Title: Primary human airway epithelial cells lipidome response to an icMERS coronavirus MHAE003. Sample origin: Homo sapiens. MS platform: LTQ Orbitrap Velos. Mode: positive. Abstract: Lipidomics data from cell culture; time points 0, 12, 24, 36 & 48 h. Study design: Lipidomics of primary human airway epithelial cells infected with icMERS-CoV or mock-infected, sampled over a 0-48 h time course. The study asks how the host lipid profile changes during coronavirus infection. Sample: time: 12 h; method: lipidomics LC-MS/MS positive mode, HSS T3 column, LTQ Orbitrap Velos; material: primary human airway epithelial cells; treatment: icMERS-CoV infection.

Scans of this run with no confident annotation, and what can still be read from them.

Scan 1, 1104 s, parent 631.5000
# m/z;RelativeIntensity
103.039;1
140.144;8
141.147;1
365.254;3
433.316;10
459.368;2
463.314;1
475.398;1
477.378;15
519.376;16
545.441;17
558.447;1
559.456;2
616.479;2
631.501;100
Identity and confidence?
By mass alone: 140.144 C9H18N+, 103.039 C4H7O3+. No formula scored well. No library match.

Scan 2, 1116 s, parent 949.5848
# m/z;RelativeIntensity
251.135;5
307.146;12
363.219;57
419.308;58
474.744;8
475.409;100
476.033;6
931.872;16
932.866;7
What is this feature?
Best ion formula, uncertain: C56H87O8P2+. A better scan would help confirm this.
Annotated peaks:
- 363.219 C21H31O5+
Candidates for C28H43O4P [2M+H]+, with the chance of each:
- bis(2,4-ditert-butylphenyl) hydrogen phosphate, CC(C)(C)c1ccc(OP(=O)(O)Oc2ccc(C(C)(C)C)cc2C(C)(C)C)c(C(C)(C)C)c1, p=0.29
- bis(2,6-ditert-butylphenyl) hydrogen phosphate, CC(C)(C)c1cccc(C(C)(C)C)c1OP(=O)(O)Oc1c(C(C)(C)C)cccc1C(C)(C)C, p=0.03
- something else, p=0.68

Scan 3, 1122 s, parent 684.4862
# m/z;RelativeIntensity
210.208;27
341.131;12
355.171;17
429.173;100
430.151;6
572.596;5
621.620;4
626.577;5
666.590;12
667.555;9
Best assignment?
Reads as siloxane background ion. A better scan would help confirm this.

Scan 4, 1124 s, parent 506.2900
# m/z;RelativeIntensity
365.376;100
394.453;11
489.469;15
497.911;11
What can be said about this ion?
The ion is C24H45NO8P+. A better scan would help confirm this. Some main peaks are unassigned, so the spectrum may be mixed.

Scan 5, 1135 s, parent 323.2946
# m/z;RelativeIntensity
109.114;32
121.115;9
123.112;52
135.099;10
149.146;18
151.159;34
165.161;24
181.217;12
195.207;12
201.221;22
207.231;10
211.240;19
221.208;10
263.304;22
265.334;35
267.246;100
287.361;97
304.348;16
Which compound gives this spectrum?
Best ion formula, uncertain: C21H39O2+. A better scan would help confirm this. Some main peaks are unassigned, so the spectrum may be mixed.

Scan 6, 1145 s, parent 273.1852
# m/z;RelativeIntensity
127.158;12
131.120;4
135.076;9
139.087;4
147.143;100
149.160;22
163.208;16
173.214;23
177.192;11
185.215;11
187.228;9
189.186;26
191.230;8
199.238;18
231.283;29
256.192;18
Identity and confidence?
Best ion formula, uncertain: C18H25O2+. A better scan would help confirm this. Some main peaks are unassigned, so the spectrum may be mixed.

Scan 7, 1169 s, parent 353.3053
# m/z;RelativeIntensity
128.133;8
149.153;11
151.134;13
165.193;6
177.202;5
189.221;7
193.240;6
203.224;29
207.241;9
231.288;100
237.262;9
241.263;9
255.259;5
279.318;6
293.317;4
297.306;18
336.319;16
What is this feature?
Best ion formula, uncertain: C22H41O3+. A better scan would help confirm this.

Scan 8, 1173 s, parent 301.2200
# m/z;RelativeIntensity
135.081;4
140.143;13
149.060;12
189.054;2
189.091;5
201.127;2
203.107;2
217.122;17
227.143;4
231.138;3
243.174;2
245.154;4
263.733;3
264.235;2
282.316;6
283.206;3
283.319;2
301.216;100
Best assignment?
No formula scored well. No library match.

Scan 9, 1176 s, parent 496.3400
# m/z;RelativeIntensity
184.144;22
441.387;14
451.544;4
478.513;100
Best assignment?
The ion is C24H51NO7P+. A better scan would help confirm this. Some main peaks are unassigned, so the spectrum may be mixed.

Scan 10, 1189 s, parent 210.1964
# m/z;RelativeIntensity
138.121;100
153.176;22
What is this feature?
The ion is C12H24N3+. A better scan would help confirm this. Some main peaks are unassigned, so the spectrum may be mixed.

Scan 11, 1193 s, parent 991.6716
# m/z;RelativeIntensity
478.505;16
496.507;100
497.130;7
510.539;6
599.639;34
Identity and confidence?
The ion is C48H101N2O14P2+. A better scan would help confirm this.
Annotated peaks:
- 496.507 C32H66NO2+

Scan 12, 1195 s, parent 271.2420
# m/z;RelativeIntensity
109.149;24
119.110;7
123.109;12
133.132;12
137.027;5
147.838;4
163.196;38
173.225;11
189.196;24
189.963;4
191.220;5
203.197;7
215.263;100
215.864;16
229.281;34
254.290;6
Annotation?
Best ion formula, uncertain: C20H31+. A better scan would help confirm this. Some main peaks are unassigned, so the spectrum may be mixed.

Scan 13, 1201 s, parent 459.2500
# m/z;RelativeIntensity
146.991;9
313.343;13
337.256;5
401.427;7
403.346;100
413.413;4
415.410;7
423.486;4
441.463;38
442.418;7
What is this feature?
Best ion formula, uncertain: C21H41NaO7P+. A better scan would help confirm this. Some main peaks are unassigned, so the spectrum may be mixed.

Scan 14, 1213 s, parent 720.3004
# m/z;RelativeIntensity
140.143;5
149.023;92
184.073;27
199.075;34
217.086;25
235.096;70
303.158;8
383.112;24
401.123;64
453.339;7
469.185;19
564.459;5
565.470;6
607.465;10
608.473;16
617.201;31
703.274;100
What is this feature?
Best ion formula, uncertain: C39H46NO12+.
Annotated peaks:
- 703.274 C39H43O12+ loss of NH3
- 617.201 C34H33O11+
- 469.185 C26H29O8+
- 401.123 C21H21O8+
- 383.112 C21H19O7+
- 303.158 C18H23O4+
- 235.096 C13H15O4+
- 217.086 C13H13O3+
- 199.075 C13H11O2+
- 184.073 C9H12O4+•
- 149.023 C8H5O3+

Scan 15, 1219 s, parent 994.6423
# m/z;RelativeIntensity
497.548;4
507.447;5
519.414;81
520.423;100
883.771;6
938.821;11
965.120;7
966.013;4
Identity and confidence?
Best ion formula, uncertain: C46H84N13O11+.
